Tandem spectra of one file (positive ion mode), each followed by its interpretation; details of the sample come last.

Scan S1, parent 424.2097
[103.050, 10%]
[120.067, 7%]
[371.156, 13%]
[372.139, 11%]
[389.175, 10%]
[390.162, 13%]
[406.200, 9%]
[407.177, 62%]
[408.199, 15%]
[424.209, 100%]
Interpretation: Neutral losses: NH3 to 407.177, H2O to 406.200. Candidate ion formulas, none certain: C20H30N3O7+, score 0.10. Observed at 9.7 min.

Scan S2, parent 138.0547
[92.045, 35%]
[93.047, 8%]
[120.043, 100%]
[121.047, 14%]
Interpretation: Ion formula C7H8NO2+; adduct and structure open. Likely class: Benzene and substituted derivatives. This scan alone may not settle the call. Observed at 8.3 min.
Peak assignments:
- m/z 120.043 C7H6NO+ (loss of H2O)

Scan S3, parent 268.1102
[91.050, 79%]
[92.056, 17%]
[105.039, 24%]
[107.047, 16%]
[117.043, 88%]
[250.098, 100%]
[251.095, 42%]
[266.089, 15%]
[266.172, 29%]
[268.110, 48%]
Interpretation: Neutral losses: H2O to 250.098. Candidate ion formulas, none certain: C12H18N3O2S+, score 0.20; C15H14N3O2+, score 0.10. Observed at 9.4 min.

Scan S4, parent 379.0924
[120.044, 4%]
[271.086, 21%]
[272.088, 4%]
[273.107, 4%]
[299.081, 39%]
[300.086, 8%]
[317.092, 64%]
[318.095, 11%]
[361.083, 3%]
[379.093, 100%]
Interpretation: Candidate ion formulas, none certain: C20H15N2O6+, score 0.57; C12H19N4O8S+, score 0.22; C13H20N2O9P+, score 0.12. The first would be C20H14N2O6 as [M+H]+. Under C20H15N2O6+: peaks explained: 361.083 C20H13N2O5+, 317.092 C19H13N2O3+, 299.081 C19H11N2O2+, 271.086 C18H11N2O+, 120.044 C7H6NO+. Observed at 8.5 min.

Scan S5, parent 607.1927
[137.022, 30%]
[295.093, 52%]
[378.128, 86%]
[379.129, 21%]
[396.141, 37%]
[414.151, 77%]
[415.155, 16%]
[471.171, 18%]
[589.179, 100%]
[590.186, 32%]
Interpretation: [M+H]+ of C26H30N4O13; a weak lead is Bacillibactin C, CC(O)C(NC(=O)CNC(=O)c1cccc(O)c1O)C(=O)OC(C)C(NC(=O)CNC(=O)c1cccc(O)c1O)C(=O)O or something close to it. Observed at 8.7 min.
Structure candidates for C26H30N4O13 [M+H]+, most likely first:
- Bacillibactin C, CC(O)C(NC(=O)CNC(=O)c1cccc(O)c1O)C(=O)OC(C)C(NC(=O)CNC(=O)c1cccc(O)c1O)C(=O)O: 66%
- none of these: 34%
Peak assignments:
- m/z 137.022 C7H5O3+
- m/z 589.179 C26H29N4O12+ (loss of H2O)

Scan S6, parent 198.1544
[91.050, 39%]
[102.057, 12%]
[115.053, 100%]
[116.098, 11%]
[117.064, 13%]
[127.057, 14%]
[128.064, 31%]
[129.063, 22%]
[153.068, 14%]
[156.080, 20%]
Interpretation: Unassigned. Observed at 8.2 min.

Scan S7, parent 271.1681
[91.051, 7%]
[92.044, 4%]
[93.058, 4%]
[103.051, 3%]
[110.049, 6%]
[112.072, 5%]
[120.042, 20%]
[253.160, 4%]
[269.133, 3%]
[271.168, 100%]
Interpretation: No annotation. Observed at 8.6 min.

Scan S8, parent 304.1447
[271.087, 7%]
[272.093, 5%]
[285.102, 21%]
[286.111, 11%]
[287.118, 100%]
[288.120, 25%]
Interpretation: C19H18N3O+; most likely C19H17N3O as [M+H]+. No structure assigned. Observed at 9.4 min.
Peak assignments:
- m/z 287.118 C19H15N2O+ (loss of NH3)

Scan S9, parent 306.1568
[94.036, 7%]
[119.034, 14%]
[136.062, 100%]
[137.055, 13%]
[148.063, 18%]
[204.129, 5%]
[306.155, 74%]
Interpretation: No annotation. Observed at 8.4 min.

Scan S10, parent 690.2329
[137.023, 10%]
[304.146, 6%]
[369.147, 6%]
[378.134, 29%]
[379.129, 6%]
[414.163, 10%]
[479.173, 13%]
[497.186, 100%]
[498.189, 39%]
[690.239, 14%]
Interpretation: Candidate ion formulas, none certain: C40H36NO10+, score 0.13. Observed at 9.7 min.

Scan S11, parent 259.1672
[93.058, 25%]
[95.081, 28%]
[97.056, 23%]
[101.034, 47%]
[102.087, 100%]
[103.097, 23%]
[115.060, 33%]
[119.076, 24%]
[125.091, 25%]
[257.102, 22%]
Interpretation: Fragments with one fitting formula: 103.097 C3H11N4+. Observed at 8.2 min.

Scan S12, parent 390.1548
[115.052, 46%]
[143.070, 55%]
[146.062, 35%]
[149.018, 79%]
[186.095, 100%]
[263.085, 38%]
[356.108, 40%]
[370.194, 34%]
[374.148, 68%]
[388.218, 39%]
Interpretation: No annotation. Observed at 8.3 min.

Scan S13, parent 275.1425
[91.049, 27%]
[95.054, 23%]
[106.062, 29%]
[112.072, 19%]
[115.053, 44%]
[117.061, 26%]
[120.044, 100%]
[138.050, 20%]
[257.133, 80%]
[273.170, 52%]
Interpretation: Neutral losses: H2O to 257.133. Observed at 9.1 min.

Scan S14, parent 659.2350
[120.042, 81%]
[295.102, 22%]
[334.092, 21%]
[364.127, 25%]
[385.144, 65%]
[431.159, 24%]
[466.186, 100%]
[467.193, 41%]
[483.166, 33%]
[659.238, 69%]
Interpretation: Candidate ion formulas, none certain: C33H39O14+, score 0.28. Observed at 9.8 min.

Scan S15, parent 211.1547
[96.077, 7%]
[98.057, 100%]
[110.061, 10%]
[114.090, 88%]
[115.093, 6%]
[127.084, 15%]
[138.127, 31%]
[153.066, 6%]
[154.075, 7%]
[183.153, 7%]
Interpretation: Candidate ion formulas, none certain: C10H19N4O+, score 0.09. Observed at 8.3 min.

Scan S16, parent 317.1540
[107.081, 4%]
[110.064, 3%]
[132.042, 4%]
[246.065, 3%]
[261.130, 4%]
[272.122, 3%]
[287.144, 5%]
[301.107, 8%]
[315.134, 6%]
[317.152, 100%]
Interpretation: Neutral losses: CH2O to 287.144. Observed at 8.8 min.

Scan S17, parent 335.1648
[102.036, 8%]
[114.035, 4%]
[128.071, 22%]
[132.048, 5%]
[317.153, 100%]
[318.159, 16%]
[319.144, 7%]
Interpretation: Neutral losses: H2O to 317.153. Candidate ion formulas, none certain: C14H27N2O5S+, score 0.35. Observed at 8.9 min.

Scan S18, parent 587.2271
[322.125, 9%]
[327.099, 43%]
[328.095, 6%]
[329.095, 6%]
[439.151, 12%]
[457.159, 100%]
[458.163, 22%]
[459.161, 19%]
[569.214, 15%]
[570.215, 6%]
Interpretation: Neutral losses: H2O to 569.214. Candidate ion formulas, none certain: C29H35N2O11+, score 0.11; C26H39N2O11S+, score 0.10. Observed at 8.7 min.

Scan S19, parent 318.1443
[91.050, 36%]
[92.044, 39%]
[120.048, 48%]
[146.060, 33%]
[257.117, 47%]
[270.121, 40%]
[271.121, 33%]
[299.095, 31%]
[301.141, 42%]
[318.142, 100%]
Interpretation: No annotation. Observed at 9.2 min.

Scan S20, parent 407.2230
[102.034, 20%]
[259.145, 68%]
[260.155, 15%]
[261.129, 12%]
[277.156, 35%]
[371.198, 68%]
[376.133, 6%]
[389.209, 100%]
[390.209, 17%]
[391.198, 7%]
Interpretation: Neutral losses: H2O to 389.209, 2 H2O to 371.198. Observed at 9.2 min.

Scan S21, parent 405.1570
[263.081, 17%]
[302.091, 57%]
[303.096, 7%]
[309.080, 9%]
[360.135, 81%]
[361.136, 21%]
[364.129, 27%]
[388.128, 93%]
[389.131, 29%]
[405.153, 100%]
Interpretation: Neutral losses: NH3 to 388.128, CH3NO to 360.135. Candidate ion formulas, none certain: C22H21N4O4+, score 0.69. The first would be C22H20N4O4 as [M+H]+. Under C22H21N4O4+: fragment formulas: 388.128 C22H18N3O4+, 364.129 C20H18N3O4+, 360.135 C21H18N3O3+, 302.091 C18H12N3O2+, 263.081 C16H11N2O2+. Observed at 8.3 min.

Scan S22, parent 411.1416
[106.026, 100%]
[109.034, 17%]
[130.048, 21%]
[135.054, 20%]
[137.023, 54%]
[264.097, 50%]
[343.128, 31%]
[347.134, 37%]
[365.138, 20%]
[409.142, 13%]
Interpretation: Neutral losses: CH2O2 to 365.138. Candidate ion formulas, none certain: C19H27N2O4S2+, score 0.25. Observed at 8.2 min.

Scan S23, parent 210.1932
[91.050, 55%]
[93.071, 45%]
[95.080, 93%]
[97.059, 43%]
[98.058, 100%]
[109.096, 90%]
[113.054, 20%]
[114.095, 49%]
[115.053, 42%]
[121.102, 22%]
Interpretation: Not annotated. Observed at 8.6 min.

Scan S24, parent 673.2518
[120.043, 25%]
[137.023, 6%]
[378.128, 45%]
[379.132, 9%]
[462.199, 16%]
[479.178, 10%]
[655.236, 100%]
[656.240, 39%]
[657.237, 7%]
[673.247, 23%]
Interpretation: Neutral losses: H2O to 655.236. Observed at 8.5 min.

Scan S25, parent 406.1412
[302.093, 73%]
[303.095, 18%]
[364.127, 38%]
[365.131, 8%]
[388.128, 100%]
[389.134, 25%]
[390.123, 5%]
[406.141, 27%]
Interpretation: Neutral losses: H2O to 388.128, C2H2O to 364.127. Candidate ion formulas, none certain: C20H19F3N3O3+, score 0.55; C22H20N3O5+, score 0.33. The first would be C20H18F3N3O3 as [M+H]+. Under C20H19F3N3O3+: assigned ions: 388.128 C20H17F3N3O2+, 364.127 C18H17F3N3O2+, 302.093 C15H13FN3O3+. Observed at 8.2 min.

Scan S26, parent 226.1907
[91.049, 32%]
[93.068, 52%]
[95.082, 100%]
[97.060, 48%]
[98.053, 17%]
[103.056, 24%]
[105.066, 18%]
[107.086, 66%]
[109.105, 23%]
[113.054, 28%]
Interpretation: Fragments with one fitting formula: 107.086 C8H11+. Observed at 9.4 min.

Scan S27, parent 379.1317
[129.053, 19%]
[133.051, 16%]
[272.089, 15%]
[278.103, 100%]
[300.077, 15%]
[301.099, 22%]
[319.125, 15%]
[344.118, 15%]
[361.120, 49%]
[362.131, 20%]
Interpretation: Neutral losses: H2O to 361.120. Candidate ion formulas, none certain: C18H23N2O5S+, score 0.64. The first would be C18H22N2O5S as [M+H]+. Under C18H23N2O5S+: peaks explained: 361.120 C18H21N2O4S+, 319.125 C16H19N2O5+, 301.099 C16H17N2O2S+, 272.089 C15H14NO4+, 129.053 C6H9O3+. Observed at 9.7 min.

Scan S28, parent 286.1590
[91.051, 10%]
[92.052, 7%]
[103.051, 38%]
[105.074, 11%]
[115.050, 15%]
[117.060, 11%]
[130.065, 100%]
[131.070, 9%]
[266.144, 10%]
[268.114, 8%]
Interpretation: Candidate ion formulas, none certain: C13H24N3O2S+, score 0.10. Observed at 9.8 min.

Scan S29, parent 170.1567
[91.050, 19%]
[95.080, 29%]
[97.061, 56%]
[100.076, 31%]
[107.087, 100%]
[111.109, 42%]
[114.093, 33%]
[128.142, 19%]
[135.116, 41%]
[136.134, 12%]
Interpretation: Neutral losses: C4H8 to 114.093. Fragments with one fitting formula: 114.093 C6H12NO+. Observed at 8.8 min.

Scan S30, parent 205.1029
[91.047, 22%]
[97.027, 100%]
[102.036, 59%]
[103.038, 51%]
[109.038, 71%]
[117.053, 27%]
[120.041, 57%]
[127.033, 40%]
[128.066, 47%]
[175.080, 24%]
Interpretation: No confident match or formula. Observed at 8.9 min.

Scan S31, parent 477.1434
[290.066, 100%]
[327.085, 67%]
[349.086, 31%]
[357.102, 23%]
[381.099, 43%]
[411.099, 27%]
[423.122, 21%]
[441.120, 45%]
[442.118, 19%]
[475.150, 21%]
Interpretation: Neutral losses: 2 H2O to 441.120. Candidate ion formulas, none certain: C22H26N2O8P+, score 0.33. Observed at 8.7 min.

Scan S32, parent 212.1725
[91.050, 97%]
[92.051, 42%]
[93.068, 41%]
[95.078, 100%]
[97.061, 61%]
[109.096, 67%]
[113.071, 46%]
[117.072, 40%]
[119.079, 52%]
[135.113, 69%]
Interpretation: Not annotated. Observed at 9.7 min.

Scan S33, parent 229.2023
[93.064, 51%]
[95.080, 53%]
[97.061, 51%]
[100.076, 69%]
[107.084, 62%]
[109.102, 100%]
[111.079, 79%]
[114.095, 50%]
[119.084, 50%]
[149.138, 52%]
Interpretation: Fragments with one fitting formula: 149.138 C5H17N4O+. Candidate ion formulas, none certain: C11H25N4O+, score 0.09. Observed at 9.7 min.

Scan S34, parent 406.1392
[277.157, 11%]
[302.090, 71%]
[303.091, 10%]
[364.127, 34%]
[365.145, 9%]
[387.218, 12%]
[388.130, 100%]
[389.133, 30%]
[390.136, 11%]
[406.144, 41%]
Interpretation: Neutral losses: C2H2O to 364.127. Candidate ion formulas, none certain: C20H22F2N3O2S+, score 0.15. Observed at 9.5 min.

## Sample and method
Sample origin: Bacteria (unidentified marine isolate)
Instrument: micrOTOF-Q II
Extract: ethyl acetate
Medium: A1 liquid medium
Method: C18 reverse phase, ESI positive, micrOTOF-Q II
Insecticidal activity class: B
Material: bacterial culture extract
Study: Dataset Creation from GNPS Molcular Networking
